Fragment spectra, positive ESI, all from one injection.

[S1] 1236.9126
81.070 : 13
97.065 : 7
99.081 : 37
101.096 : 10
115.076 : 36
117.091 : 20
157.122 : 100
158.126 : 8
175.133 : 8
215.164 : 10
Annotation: Small ions: 157.122 C9H17O2+, 117.091 C6H13O2+, 115.076 C6H11O2+, 101.096 C6H13O+, 99.081 C6H11O+, 97.065 C6H9O+, 81.070 C6H9+. It comes off at 375 s.

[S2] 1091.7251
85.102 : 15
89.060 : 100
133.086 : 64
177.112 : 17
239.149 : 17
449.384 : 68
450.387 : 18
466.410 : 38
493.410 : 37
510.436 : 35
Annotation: Small ions: 133.086 C6H13O3+, 89.060 C4H9O2+, 85.102 C6H13+. It comes off at 375 s.

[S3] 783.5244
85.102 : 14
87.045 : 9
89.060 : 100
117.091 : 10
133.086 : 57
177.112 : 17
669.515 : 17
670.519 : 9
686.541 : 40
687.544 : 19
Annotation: Small ions: 133.086 C6H13O3+, 117.091 C6H13O2+, 89.060 C4H9O2+, 87.045 C4H7O2+, 85.102 C6H13+. It comes off at 377 s.

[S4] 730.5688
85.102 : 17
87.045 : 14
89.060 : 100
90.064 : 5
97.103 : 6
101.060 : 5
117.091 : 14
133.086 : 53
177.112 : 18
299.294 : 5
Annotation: Tentatively CCCCCCCCCCCCCCCOCCOCCOCCOCCOCCOCCOCCOCCOCCOCCOCCO or a related isomer (C37H76O12, [M+NH4]+). Likely class: Organooxygen compounds. It comes off at 377 s.
Structure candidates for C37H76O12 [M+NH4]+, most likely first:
CCCCCCCCCCCCCCCOCCOCCOCCOCCOCCOCCOCCOCCOCCOCCOCCO, p=0.41
not listed, p=0.59
Fragment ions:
299.294: C19H39O2+
177.112: C8H17O4+
133.086: C6H13O3+
117.091: C6H13O2+
101.060: C5H9O2+
89.060: C4H9O2+
87.045: C4H7O2+
85.102: C6H13+

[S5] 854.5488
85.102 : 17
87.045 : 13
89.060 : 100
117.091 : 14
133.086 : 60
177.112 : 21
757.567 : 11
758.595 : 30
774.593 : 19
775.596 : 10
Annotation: Mass differences fit SO3 to 774.593. Small ions: 133.086 C6H13O3+, 117.091 C6H13O2+, 89.060 C4H9O2+, 87.045 C4H7O2+, 85.102 C6H13+. It comes off at 378 s.

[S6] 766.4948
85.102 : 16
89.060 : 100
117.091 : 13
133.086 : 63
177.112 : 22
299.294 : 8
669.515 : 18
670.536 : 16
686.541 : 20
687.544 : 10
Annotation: Mass differences fit SO3 to 686.541. Small ions: 133.086 C6H13O3+, 117.091 C6H13O2+, 89.060 C4H9O2+, 85.102 C6H13+. It comes off at 379 s.

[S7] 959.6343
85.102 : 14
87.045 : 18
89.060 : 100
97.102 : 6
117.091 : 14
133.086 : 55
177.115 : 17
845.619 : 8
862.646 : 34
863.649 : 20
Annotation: Small ions: 133.086 C6H13O3+, 117.091 C6H13O2+, 97.102 C7H13+, 89.060 C4H9O2+, 87.045 C4H7O2+, 85.102 C6H13+. It comes off at 380 s.

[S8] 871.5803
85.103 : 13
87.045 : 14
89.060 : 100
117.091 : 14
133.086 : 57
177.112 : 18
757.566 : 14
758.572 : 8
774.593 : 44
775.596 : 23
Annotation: Small ions: 133.086 C6H13O3+, 117.091 C6H13O2+, 89.060 C4H9O2+, 87.045 C4H7O2+. It comes off at 381 s.

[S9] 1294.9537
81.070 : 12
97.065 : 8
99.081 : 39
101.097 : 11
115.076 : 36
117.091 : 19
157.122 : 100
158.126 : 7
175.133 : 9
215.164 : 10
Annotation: Small ions: 157.122 C9H17O2+, 117.091 C6H13O2+, 115.076 C6H11O2+, 101.097 C6H13O+, 99.081 C6H11O+, 97.065 C6H9O+, 81.070 C6H9+. It comes off at 383 s.

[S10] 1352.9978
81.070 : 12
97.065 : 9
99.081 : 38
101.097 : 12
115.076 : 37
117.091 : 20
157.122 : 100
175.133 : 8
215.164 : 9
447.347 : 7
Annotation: Small ions: 157.122 C9H17O2+, 117.091 C6H13O2+, 115.076 C6H11O2+, 101.097 C6H13O+, 99.081 C6H11O+, 97.065 C6H9O+, 81.070 C6H9+. It comes off at 393 s.

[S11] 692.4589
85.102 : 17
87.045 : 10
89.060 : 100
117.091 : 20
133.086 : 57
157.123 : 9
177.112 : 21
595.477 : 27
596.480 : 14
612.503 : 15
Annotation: Mass differences fit SO3 to 612.503. Small ions: 157.123 C9H17O2+, 133.086 C6H13O3+, 117.091 C6H13O2+, 89.060 C4H9O2+, 87.045 C4H7O2+, 85.102 C6H13+. It comes off at 394 s.

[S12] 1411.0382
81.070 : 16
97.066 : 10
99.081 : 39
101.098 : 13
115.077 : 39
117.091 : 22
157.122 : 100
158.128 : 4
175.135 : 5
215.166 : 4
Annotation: Small ions: 157.122 C9H17O2+, 117.091 C6H13O2+, 99.081 C6H11O+, 81.070 C6H9+. It comes off at 409 s.

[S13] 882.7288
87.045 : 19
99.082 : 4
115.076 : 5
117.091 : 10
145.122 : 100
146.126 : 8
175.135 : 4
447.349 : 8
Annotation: Small ions: 145.122 C8H17O2+, 117.091 C6H13O2+, 115.076 C6H11O2+, 87.045 C4H7O2+. It comes off at 443 s.

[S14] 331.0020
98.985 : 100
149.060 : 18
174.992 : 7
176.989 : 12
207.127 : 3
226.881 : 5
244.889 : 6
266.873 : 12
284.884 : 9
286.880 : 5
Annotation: Likely inorganic or metal-containing ion. It comes off at 477 s.

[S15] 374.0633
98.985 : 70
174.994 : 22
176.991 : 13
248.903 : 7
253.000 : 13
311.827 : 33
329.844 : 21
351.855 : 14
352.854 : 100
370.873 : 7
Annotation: Likely inorganic or metal-containing ion. It comes off at 477 s.

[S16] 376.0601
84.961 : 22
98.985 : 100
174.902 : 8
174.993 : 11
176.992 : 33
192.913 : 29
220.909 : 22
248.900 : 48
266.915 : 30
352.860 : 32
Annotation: Likely inorganic or metal-containing ion. It comes off at 483 s.

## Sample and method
Species named by the depositors: Bike
Acquired on: Q Exactive
Preparation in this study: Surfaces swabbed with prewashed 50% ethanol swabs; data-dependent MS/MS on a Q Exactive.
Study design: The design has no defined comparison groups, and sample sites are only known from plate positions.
Setting: bike and helmet surfaces
Material: swab of bike, helmet or lock surface
Extract: 50% ethanol swab
Data set: Wide MS Course Human Habitat Group 1
MassIVE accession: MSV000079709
